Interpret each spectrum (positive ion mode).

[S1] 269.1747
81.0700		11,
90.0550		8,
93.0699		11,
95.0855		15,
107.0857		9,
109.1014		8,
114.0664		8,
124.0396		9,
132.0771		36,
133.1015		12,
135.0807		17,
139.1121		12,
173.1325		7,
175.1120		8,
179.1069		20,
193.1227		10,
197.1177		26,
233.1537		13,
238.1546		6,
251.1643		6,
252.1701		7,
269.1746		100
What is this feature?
Precursor loses H2O to 251.1643, 2 H2O to 233.1537. By mass alone: 139.1121 C9H15O+, 135.0807 C9H11O+, 133.1015 C10H13+, 109.1014 C8H13+, 107.0857 C8H11+, 95.0855 C7H11+, 93.0699 C7H9+, 90.0550 C3H8NO2+, 81.0700 C6H9+. Eluted at 156 s.

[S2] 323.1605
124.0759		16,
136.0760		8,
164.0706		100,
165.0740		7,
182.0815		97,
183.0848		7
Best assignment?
Best ion formula, uncertain: C16H23N2O5+. Eluted at 162 s.
Peak assignments: 124.0759 C7H10NO+; 136.0760 C8H10NO+; 164.0706 C9H10NO2+; 182.0815 C9H12NO3+

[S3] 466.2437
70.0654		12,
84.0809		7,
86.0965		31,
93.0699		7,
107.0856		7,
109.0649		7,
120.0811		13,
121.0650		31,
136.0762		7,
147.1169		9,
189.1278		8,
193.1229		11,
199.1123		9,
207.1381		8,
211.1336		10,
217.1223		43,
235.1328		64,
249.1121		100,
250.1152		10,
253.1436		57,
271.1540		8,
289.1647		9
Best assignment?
Best ion formula, uncertain: C24H36NO8+. Eluted at 170 s.
Peak assignments: 93.0699 C7H9+; 107.0856 C8H11+; 109.0649 C7H9O+; 121.0650 C8H9O+; 147.1169 C11H15+; 189.1278 C13H17O+; 193.1229 C12H17O2+; 199.1123 C14H15O+; 207.1381 C13H19O2+; 211.1336 C12H19O3+; 217.1223 C14H17O2+; 235.1328 C14H19O3+; 249.1121 C14H17O4+; 253.1436 C14H21O4+; 271.1540 C14H23O5+; 289.1647 C14H25O6+

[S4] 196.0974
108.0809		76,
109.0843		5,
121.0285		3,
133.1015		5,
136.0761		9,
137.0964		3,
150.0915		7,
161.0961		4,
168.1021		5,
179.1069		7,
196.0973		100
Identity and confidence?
Ion C10H14NO3+, likely [M+H]+ of C10H13NO3; structure open. Eluted at 162 s.
Peak assignments: 108.0809 C7H10N+ (loss of C3H4O3); 121.0285 C7H5O2+ (loss of C3H9NO); 136.0761 C8H10NO+ (loss of C2H4O2); 137.0964 C9H13O+ (loss of CHNO2); 150.0915 C9H12NO+ (loss of CH2O2); 168.1021 C9H14NO2+ (loss of CO); 196.0973 C10H14NO3+ (precursor)

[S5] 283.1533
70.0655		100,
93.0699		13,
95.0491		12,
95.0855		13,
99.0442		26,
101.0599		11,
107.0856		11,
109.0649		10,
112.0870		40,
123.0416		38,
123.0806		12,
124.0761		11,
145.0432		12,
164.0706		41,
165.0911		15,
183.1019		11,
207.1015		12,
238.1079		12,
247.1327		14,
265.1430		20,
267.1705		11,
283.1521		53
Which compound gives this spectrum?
Precursor loses H2O to 265.1430, 2 H2O to 247.1327. By mass alone: 124.0761 C7H10NO+, 123.0806 C8H11O+, 112.0870 C5H10N3+, 109.0649 C7H9O+, 107.0856 C8H11+, 101.0599 C5H9O2+, 99.0442 C5H7O2+, 95.0855 C7H11+, 95.0491 C6H7O+, 93.0699 C7H9+, 70.0655 C4H8N+. Commonly read as 70.0655 (proline immonium), though other structures fit. Eluted at 164 s.

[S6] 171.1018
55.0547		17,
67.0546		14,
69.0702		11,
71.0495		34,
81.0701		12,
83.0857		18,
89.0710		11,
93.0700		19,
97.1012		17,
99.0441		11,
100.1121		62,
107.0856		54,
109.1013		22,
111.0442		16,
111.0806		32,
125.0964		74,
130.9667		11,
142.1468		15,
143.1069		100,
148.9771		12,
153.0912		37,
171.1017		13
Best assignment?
Precursor loses H2O to 153.0912, CO to 143.1069, CH2O2 to 125.0964, CH2O2 + H2O to 107.0856. By mass alone: 143.1069 C8H15O2+, 125.0964 C8H13O+, 111.0806 C7H11O+, 111.0442 C6H7O2+, 109.1013 C8H13+, 107.0856 C8H11+, 99.0441 C5H7O2+, 97.1012 C7H13+, 93.0700 C7H9+, 83.0857 C6H11+, 81.0701 C6H9+, 71.0495 C4H7O+, 69.0702 C5H9+, 67.0546 C5H7+, 55.0547 C4H7+. Eluted at 158 s.

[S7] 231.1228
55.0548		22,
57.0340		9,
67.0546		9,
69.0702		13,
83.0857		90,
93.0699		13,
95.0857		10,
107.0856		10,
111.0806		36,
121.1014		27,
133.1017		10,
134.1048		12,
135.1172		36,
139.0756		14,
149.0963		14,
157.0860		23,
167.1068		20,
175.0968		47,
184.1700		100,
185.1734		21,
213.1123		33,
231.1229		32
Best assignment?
Ion C11H19O5+, likely [M+H]+ of C11H18O5; structure open. Eluted at 157 s.
Possible structures for C11H18O5 [M+H]+ (probability): 8-(oxiran-2-ylmethoxy)-8-oxooctanoic acid, O=C(O)CCCCCCC(=O)OCC1CO1, p=20%; something else, p=80%
Peak assignments: 55.0548 C4H7+; 57.0340 C3H5O+; 67.0546 C5H7+; 69.0702 C5H9+; 83.0857 C6H11+; 93.0699 C7H9+; 95.0857 C7H11+; 107.0856 C8H11+; 111.0806 C7H11O+; 121.1014 C9H13+; 133.1017 C10H13+ (loss of CH6O5); 135.1172 C10H15+ (loss of CH4O5); 139.0756 C8H11O2+ (loss of C3H8O3); 149.0963 C10H13O+ (loss of CH6O4); 157.0860 C8H13O3+ (loss of C3H6O2); 167.1068 C10H15O2+ (loss of CH2O2 + H2O); 175.0968 C8H15O4+ (loss of C3H4O); 213.1123 C11H17O4+ (loss of H2O); 231.1229 C11H19O5+ (precursor)

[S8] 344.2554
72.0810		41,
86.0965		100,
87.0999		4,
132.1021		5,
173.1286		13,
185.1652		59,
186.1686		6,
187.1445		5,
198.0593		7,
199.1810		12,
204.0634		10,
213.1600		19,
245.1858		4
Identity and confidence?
[M+H]+ of C17H33N3O4; a weak lead is Val-Leu-Ile, CCC(C)C(NC(=O)C(CC(C)C)NC(=O)C(N)C(C)C)C(=O)O or something close to it. Class: Polypeptides. Eluted at 163 s.
Possible structures for C17H33N3O4 [M+H]+ (probability): Val-Ile-Ile, CCC(C)C(NC(=O)C(NC(=O)C(N)C(C)C)C(C)CC)C(=O)O, p=6%; Val-Ile-Leu, CCC(C)C(NC(=O)C(N)C(C)C)C(=O)NC(CC(C)C)C(=O)O, p=4%; Val-Leu-Ile, CCC(C)C(NC(=O)C(CC(C)C)NC(=O)C(N)C(C)C)C(=O)O, p=3%; something else, p=87%
Peak assignments: 72.0810 C4H10N+; 86.0965 C5H12N+; 132.1021 C6H14NO2+; 173.1286 C8H17N2O2+; 185.1652 C10H21N2O+; 187.1445 C9H19N2O2+; 199.1810 C11H23N2O+; 213.1600 C11H21N2O2+; 245.1858 C12H25N2O3+ (loss of C5H9NO)

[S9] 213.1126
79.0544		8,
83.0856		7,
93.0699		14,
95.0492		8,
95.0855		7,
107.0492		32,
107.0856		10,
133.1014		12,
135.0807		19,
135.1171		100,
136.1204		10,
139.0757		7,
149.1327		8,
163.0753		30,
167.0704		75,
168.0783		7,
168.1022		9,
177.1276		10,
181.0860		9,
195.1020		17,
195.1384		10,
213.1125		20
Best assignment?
Ion C11H17O4+, likely [M+H]+ of C11H16O4; structure open. Eluted at 156 s.
Possible structures for C11H16O4 [M+H]+ (probability): 4-(3-hydroxypropyl)-2,6-dimethoxyphenol, COc1cc(CCCO)cc(OC)c1O, p=15%; something else, p=85%
Peak assignments: 79.0544 C6H7+; 83.0856 C6H11+; 93.0699 C7H9+; 95.0492 C6H7O+; 95.0855 C7H11+; 107.0492 C7H7O+; 107.0856 C8H11+; 133.1014 C10H13+ (loss of CH4O4); 135.0807 C9H11O+ (loss of C2H6O3); 135.1171 C10H15+ (loss of CH2O4); 139.0757 C8H11O2+ (loss of C3H6O2); 163.0753 C10H11O2+ (loss of CH6O2); 167.0704 C9H11O3+ (loss of C2H6O); 181.0860 C10H13O3+ (loss of CH4O); 195.1020 C11H15O3+ (loss of H2O); 213.1125 C11H17O4+ (precursor)

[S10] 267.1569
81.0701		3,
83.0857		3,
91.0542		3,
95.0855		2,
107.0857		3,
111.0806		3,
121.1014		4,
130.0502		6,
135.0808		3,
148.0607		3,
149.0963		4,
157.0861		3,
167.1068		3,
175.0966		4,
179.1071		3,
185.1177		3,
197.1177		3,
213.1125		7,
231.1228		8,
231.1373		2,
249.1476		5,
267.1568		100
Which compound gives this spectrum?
Ion C13H24NaO4+, likely [M+Na]+ of C13H24O4; structure open. Eluted at 156 s.
Peak assignments: 81.0701 C6H9+; 83.0857 C6H11+; 91.0542 C7H7+; 95.0855 C7H11+; 107.0857 C8H11+; 111.0806 C7H11O+; 121.1014 C9H13+; 135.0808 C9H11O+; 149.0963 C10H13O+; 157.0861 C8H13O3+; 167.1068 C10H15O2+; 175.0966 C8H15O4+ (loss of C5H9Na); 179.1071 C11H15O2+ (loss of C2H9NaO2); 185.1177 C10H17O3+ (loss of C3H7NaO); 197.1177 C11H17O3+ (loss of C2H7NaO); 267.1568 C13H24NaO4+ (precursor)

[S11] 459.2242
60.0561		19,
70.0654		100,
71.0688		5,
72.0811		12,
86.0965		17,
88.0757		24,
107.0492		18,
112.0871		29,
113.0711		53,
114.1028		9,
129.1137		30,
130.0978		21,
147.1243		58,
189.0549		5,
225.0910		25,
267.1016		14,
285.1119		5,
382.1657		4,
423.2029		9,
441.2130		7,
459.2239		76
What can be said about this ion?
Ion C23H31N4O6+, likely [M+H]+ of C23H30N4O6; structure open. This scan alone may not settle the call. Eluted at 164 s.
Peak assignments: 70.0654 C4H8N+; 72.0811 C4H10N+; 86.0965 C5H12N+; 88.0757 C4H10NO+; 107.0492 C7H7O+; 112.0871 C5H10N3+; 113.0711 C5H9N2O+; 114.1028 C5H12N3+; 129.1137 C5H13N4+; 130.0978 C5H12N3O+; 147.1243 C5H15N4O+; 189.0549 C11H9O3+; 225.0910 C15H13O2+; 267.1016 C17H15O3+; 285.1119 C17H17O4+; 382.1657 C22H24NO5+ (loss of CH7N3O); 423.2029 C23H27N4O4+ (loss of 2 H2O); 441.2130 C23H29N4O5+ (loss of H2O); 459.2239 C23H31N4O6+ (precursor)

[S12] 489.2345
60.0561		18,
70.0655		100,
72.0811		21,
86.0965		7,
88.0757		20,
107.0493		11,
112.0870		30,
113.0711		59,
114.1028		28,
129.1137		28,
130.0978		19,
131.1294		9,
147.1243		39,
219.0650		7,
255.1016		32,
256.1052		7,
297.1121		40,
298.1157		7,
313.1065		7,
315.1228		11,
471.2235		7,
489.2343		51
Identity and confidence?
Ion C24H33N4O7+, likely [M+H]+ of C24H32N4O7; structure open. Eluted at 164 s.
Peak assignments: 70.0655 C4H8N+; 72.0811 C4H10N+; 86.0965 C5H12N+; 88.0757 C4H10NO+; 107.0493 C7H7O+; 112.0870 C5H10N3+; 113.0711 C5H9N2O+; 114.1028 C5H12N3+; 129.1137 C5H13N4+; 130.0978 C5H12N3O+; 131.1294 C5H15N4+; 147.1243 C5H15N4O+; 219.0650 C12H11O4+; 255.1016 C16H15O3+; 297.1121 C18H17O4+; 313.1065 C18H17O5+; 315.1228 C18H19O5+; 471.2235 C24H31N4O6+ (loss of H2O); 489.2343 C24H33N4O7+ (precursor)

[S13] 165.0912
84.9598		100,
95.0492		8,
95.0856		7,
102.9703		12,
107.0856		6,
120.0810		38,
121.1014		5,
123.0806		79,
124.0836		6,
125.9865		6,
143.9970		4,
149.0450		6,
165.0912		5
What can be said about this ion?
Precursor loses C2H2O to 123.0806. By mass alone: 123.0806 C8H11O+, 120.0810 C8H10N+, 107.0856 C8H11+, 95.0856 C7H11+, 95.0492 C6H7O+. Commonly read as 120.0810 (phenylalanine immonium), though other structures fit. Eluted at 167 s.

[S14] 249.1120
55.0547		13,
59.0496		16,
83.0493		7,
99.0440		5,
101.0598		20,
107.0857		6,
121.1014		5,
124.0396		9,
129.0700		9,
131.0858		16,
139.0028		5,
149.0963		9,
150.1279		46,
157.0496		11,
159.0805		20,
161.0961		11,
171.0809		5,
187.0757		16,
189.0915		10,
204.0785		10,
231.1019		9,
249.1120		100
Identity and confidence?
Composition C14H17O4+; not identified further. This scan alone may not settle the call. Eluted at 161 s.
Peak assignments: 55.0547 C4H7+; 59.0496 C3H7O+; 83.0493 C5H7O+; 99.0440 C5H7O2+; 101.0598 C5H9O2+; 107.0857 C8H11+; 121.1014 C9H13+; 129.0700 C10H9+; 131.0858 C10H11+; 149.0963 C10H13O+; 157.0496 C7H9O4+ (loss of C7H8); 159.0805 C11H11O+ (loss of C3H6O3); 161.0961 C11H13O+ (loss of C3H4O3); 171.0809 C12H11O+ (loss of C2H6O3); 187.0757 C12H11O2+ (loss of C2H6O2); 189.0915 C12H13O2+ (loss of C2H4O2); 204.0785 C12H12O3+•; 231.1019 C14H15O3+ (loss of H2O); 249.1120 C14H17O4+ (precursor)

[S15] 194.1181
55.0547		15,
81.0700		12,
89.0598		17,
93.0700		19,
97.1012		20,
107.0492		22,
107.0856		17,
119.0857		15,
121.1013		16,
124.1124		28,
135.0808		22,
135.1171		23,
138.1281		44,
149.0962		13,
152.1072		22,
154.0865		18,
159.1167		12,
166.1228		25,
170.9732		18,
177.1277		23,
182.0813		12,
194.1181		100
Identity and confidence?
Best ion formula, uncertain: C11H16NO2+. Eluted at 168 s.
Peak assignments: 55.0547 C4H7+; 81.0700 C6H9+; 93.0700 C7H9+; 97.1012 C7H13+ (loss of C4H3NO2); 107.0492 C7H7O+ (loss of C4H9NO); 107.0856 C8H11+ (loss of C3H5NO2); 119.0857 C9H11+ (loss of C2H5NO2); 121.1013 C9H13+ (loss of C2H3NO2); 124.1124 C8H14N+ (loss of C3H2O2); 135.0808 C9H11O+ (loss of C2H5NO); 135.1171 C10H15+ (loss of CHNO2); 138.1281 C9H16N+ (loss of C2O2); 149.0962 C10H13O+ (loss of CH3NO); 152.1072 C9H14NO+ (loss of C2H2O); 154.0865 C8H12NO2+ (loss of C3H4); 166.1228 C10H16NO+ (loss of CO); 194.1181 C11H16NO2+ (precursor)

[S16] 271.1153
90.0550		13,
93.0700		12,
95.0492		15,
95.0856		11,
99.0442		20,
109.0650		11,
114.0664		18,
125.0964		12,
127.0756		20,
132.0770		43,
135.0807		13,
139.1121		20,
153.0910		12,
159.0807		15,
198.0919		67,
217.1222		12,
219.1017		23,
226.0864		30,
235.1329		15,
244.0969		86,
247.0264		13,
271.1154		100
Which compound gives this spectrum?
Composition C11H20NaO6+; not identified further. This ion alone may not settle the call. Eluted at 157 s.

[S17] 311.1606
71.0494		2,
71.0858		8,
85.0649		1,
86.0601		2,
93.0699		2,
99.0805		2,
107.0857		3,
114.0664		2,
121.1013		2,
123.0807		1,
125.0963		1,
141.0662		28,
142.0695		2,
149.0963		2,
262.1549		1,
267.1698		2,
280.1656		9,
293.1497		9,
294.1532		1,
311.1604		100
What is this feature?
Ion C15H23N2O5+, likely [M+NH4]+ of C15H19NO5; structure open. This scan alone may not settle the call. Eluted at 160 s.
Possible structures for C15H19NO5 [M+NH4]+ (probability): 2-(2-phenylbutanoylamino)pentanedioic acid, CCC(C(=O)NC(CCC(=O)O)C(=O)O)c1ccccc1, p=13%; 2-(4-phenylbutanoylamino)pentanedioic acid, O=C(O)CCC(NC(=O)CCCc1ccccc1)C(=O)O, p=10%; something else, p=77%
Peak assignments: 71.0494 C4H7O+; 71.0858 C5H11+; 85.0649 C5H9O+; 86.0601 C4H8NO+; 93.0699 C7H9+; 99.0805 C6H11O+; 107.0857 C8H11+; 121.1013 C9H13+; 123.0807 C8H11O+; 125.0963 C8H13O+; 141.0662 C6H9N2O2+; 149.0963 C10H13O+; 267.1698 C14H23N2O3+ (loss of CO2); 293.1497 C15H21N2O4+ (loss of H2O); 311.1604 C15H23N2O5+ (precursor)

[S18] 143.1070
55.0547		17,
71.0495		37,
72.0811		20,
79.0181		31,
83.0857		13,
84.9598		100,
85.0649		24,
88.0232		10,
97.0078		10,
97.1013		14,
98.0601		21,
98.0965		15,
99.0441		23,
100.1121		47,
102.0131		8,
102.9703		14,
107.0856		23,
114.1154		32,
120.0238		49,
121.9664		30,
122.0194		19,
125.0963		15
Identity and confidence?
Best ion formula, uncertain: C8H15O2+. Some main peaks are unassigned, so the spectrum may be mixed. Eluted at 173 s.

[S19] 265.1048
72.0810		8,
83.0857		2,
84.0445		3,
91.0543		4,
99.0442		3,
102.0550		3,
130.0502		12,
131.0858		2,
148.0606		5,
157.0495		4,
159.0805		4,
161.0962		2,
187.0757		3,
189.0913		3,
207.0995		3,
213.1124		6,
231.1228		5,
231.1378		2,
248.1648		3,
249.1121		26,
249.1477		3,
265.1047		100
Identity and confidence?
Best ion formula, uncertain: C12H18NaO5+. This scan alone may not settle the call. Eluted at 159 s.

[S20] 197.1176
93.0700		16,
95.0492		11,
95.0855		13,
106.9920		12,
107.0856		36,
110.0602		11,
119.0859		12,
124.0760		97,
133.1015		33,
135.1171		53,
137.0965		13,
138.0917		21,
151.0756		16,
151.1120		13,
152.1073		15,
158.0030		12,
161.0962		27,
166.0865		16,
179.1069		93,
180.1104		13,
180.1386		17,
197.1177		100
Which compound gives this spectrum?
Composition C11H17O3+; not identified further. Eluted at 171 s.
Peak assignments: 93.0700 C7H9+; 95.0492 C6H7O+; 95.0855 C7H11+; 107.0856 C8H11+ (loss of C3H6O3); 119.0859 C9H11+ (loss of C2H6O3); 133.1015 C10H13+ (loss of CH2O2 + H2O); 135.1171 C10H15+ (loss of CH2O3); 137.0965 C9H13O+ (loss of C2H4O2); 151.0756 C9H11O2+ (loss of C2H6O); 151.1120 C10H15O+ (loss of CH2O2); 161.0962 C11H13O+ (loss of 2 H2O); 179.1069 C11H15O2+ (loss of H2O); 197.1177 C11H17O3+ (precursor)

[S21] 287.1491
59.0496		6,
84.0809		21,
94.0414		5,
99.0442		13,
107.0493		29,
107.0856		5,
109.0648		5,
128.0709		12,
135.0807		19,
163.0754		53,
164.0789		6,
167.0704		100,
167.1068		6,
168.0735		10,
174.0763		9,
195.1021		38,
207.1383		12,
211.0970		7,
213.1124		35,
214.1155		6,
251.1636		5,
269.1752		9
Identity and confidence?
By mass alone: 135.0807 C9H11O+, 128.0709 C6H10NO2+, 107.0493 C7H7O+, 99.0442 C5H7O2+, 84.0809 C5H10N+, 59.0496 C3H7O+. Commonly read as 84.0809 (lysine or pipecolate immonium), though other structures fit. Eluted at 157 s.

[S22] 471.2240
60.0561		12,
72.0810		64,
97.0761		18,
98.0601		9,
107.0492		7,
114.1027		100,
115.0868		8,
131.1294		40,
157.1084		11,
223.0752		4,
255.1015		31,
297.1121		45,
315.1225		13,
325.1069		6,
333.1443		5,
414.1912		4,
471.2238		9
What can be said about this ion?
Best ion formula, uncertain: C24H31N4O6+. Eluted at 169 s.
Peak assignments: 72.0810 C4H10N+; 97.0761 C5H9N2+; 98.0601 C5H8NO+; 107.0492 C7H7O+; 114.1027 C5H12N3+; 115.0868 C5H11N2O+; 131.1294 C5H15N4+; 157.1084 C6H13N4O+; 223.0752 C15H11O2+; 255.1015 C16H15O3+; 297.1121 C18H17O4+; 315.1225 C18H19O5+; 325.1069 C19H17O5+; 333.1443 C17H21N2O5+; 414.1912 C23H28NO6+ (loss of CH3N3); 471.2238 C24H31N4O6+ (precursor)

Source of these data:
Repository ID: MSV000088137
